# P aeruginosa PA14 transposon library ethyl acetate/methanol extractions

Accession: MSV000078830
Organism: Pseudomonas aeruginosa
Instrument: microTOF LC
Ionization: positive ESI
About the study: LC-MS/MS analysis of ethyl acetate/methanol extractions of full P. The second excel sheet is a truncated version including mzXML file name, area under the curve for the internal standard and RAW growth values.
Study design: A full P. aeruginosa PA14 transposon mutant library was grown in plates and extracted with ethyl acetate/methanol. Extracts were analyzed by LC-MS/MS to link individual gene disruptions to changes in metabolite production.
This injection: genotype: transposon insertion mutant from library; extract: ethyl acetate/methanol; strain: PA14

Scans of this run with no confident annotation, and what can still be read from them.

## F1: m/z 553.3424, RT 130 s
147.079  102, 183.150  97 [C10H19N2O+],
211.142  165, 212.110  52,
229.157  67, 244.130  999 [C10H18N3O4+],
245.135  110, 310.211  45,
440.252  42, 553.341  44 [C26H45N6O7+ precursor]
Result: Ion formula probably C26H45N6O7+. A better scan would help confirm this. Confidence 0.57.
Possible structures for C26H44N6O7 [M+H]+ (probability): CC(C)CC(N)C(=O)N1CCCC1C(=O)NC(C(=O)N1CCCC1C(=O)NC(CCC(N)=O)C(=O)O)C(C)C: 0.20; CCC(C)C(N)C(=O)N1CCCC1C(=O)NC(C(=O)N1CCCC1C(=O)NC(CCC(N)=O)C(=O)O)C(C)C (in silico): 0.04; not listed: 0.76

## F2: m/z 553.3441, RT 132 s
147.077  115 [C5H11N2O3+], 183.149  109 [C10H19N2O+],
211.145  201 [C11H19N2O2+], 227.103  54,
244.130  999, 245.133  82,
343.198  40
Result: [M+H]+ of C26H44N6O7; a weak lead is CC(C)CC(N)C(=O)N1CCCC1C(=O)NC(C(=O)N1CCCC1C(=O)NC(CCC(N)=O)C(=O)O)C(C)C or something close to it. Confidence 0.51.
Possible structures for C26H44N6O7 [M+H]+ (probability): CC(C)CC(N)C(=O)N1CCCC1C(=O)NC(C(=O)N1CCCC1C(=O)NC(CCC(N)=O)C(=O)O)C(C)C: 0.51; CCC(C)C(N)C(=O)N1CCCC1C(=O)NC(C(=O)N1CCCC1C(=O)NC(CCC(N)=O)C(=O)O)C(C)C (in silico): 0.04; not listed: 0.45

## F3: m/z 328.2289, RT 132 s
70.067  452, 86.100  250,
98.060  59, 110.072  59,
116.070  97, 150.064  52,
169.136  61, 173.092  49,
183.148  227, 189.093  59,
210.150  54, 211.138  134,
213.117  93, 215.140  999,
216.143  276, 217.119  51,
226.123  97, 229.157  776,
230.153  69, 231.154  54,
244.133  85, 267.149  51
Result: Ion formula probably C21H30NO2+. This spectrum alone may not be enough to confirm it. Much of the strong signal is not assigned to this ion.

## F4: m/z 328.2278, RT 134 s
70.070  56, 84.042  55,
86.098  362 [C5H12N+], 148.096  93 [C6H14NO3+ (loss of C10H16N2O)],
156.982  58, 157.126  58,
169.133  104 [C9H17N2O+ (loss of C7H13NO3)], 170.074  62,
183.148  156 [C10H19N2O+ (loss of C6H11NO3)], 197.127  109 [C10H17N2O2+ (loss of C6H13NO2)],
211.144  86 [C11H19N2O2+ (loss of C5H11NO2)], 213.127  80 [C15H17O+ (loss of CH13N3O3)],
215.142  999 [C15H19O+ (loss of CH11N3O3)], 216.139  75 [C14H18NO+ (loss of C2H12N2O3)],
226.105  87, 229.153  610 [C11H21N2O3+ (loss of C5H9NO)],
232.102  116, 233.097  49,
258.112  49, 266.109  49,
268.057  58, 304.202  64
Result: Ion formula probably C16H30N3O4+. A better scan would help confirm this. Confidence 0.85.
Possible structures for C16H29N3O4 [M+H]+ (probability): Ile-Pro-Val, CCC(C)C(N)C(=O)N1CCCC1C(=O)NC(C(=O)O)C(C)C: 0.16; CCC(C)C(NC(=O)C1CCCN1C(=O)C(N)C(C)C)C(=O)O: 0.11; Diprotin B, CC(C)CC(NC(=O)C1CCCN1C(=O)C(N)C(C)C)C(=O)O: 0.06; Leu-Pro-Val, CC(C)CC(N)C(=O)N1CCCC1C(=O)NC(C(=O)O)C(C)C: 0.04; not listed: 0.63

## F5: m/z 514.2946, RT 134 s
127.091  106, 155.080  560,
169.135  291 [C9H17N2O+], 187.070  147,
197.130  244 [C10H17N2O2+], 229.156  129,
243.134  205 [C11H19N2O4+], 244.134  118 [C15H18NO2+],
254.151  134 [C12H20N3O3+], 256.135  219 [C16H18NO2+],
261.141  164 [C18H17N2+], 284.126  999 [C12H18N3O5+],
285.127  125, 300.150  81 [C8H22N5O7+],
302.132  100, 303.140  103 [C14H23O7+],
318.171  98 [C18H24NO4+ (loss of C5H16N4O4)], 383.196  85,
397.211  121, 415.218  618 [C18H31N4O7+ (loss of C5H9NO)],
416.226  136, 514.290  145 [C23H40N5O8+ precursor]
Result: Ion C23H40N5O8+, likely [M+H]+ of C23H39N5O8; structure open. A better scan would help confirm this. Confidence 0.77.

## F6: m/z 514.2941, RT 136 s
70.068  359, 155.079  839,
159.084  225, 169.133  316 [C9H17N2O+],
187.071  219 [C7H11N2O4+], 197.129  524 [C10H17N2O2+],
229.154  393 [C11H21N2O3+], 243.137  751 [C16H19O2+],
244.136  245, 254.151  341,
256.126  279 [C6H18N5O6+], 284.123  854,
285.136  199 [C14H21O6+], 300.157  427 [C13H22N3O5+],
302.136  230 [C12H20N3O6+], 318.171  253 [C18H24NO4+ (loss of C5H16N4O4)],
355.207  157 [C14H31N2O8+ (loss of C9H9N3)], 356.202  202 [C13H30N3O8+ (loss of C10H10N2)],
383.200  188, 401.207  199,
415.217  999 [C18H31N4O7+ (loss of C5H9NO)], 416.227  242
Result: Ion formula probably C23H40N5O8+. A better scan would help confirm this. Confidence 0.62.

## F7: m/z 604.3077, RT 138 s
116.074  83, 136.076  220 [C8H10NO+],
169.136  445, 170.137  107,
197.131  505, 227.102  488 [C10H15N2O4+],
228.106  175, 229.119  166 [C10H17N2O4+],
233.128  348 [C13H17N2O2+], 234.130  104,
245.113  98 [C10H17N2O5+], 261.124  999 [C14H17N2O3+],
262.131  186, 326.172  584,
327.172  82, 342.183  97,
360.193  403, 441.236  197,
442.240  82, 461.238  83,
489.235  480 [C24H33N4O7+ (loss of C5H9NO2)], 490.239  91
Result: [M+H]+ of C29H41N5O9; probably beta-casochemotide-1, CC(C)C(NC(=O)C1CCCN1C(=O)C(N)Cc1ccc(O)cc1)C(=O)NC(CCC(=O)O)C(=O)N1CCCC1C(=O)O or a near isomer. Class: Polypeptides. Confidence 0.73.
Possible structures for C29H41N5O9 [M+H]+ (probability): beta-casochemotide-1, CC(C)C(NC(=O)C1CCCN1C(=O)C(N)Cc1ccc(O)cc1)C(=O)NC(CCC(=O)O)C(=O)N1CCCC1C(=O)O: 0.73; not listed: 0.27

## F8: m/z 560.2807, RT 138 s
120.082  62 [C8H10N+], 141.104  119 [C7H13N2O+],
148.065  76, 169.099  289 [C8H13N2O2+],
170.102  41, 217.134  125 [C13H17N2O+],
245.116  999, 246.114  131 [C14H16NO3+],
263.139  42 [C14H19N2O3+], 316.166  74,
392.184  75
Result: [M+H]+ of C27H37N5O8; probably CC(N)C(=O)N1CCCC1C(=O)NC(Cc1ccccc1)C(=O)N1CCCC1C(=O)NC(CCC(=O)O)C(=O)O or a near isomer. Confidence 0.75.
Possible structures for C27H37N5O8 [M+H]+ (probability): CC(N)C(=O)N1CCCC1C(=O)NC(Cc1ccccc1)C(=O)N1CCCC1C(=O)NC(CCC(=O)O)C(=O)O: 0.75; not listed: 0.25
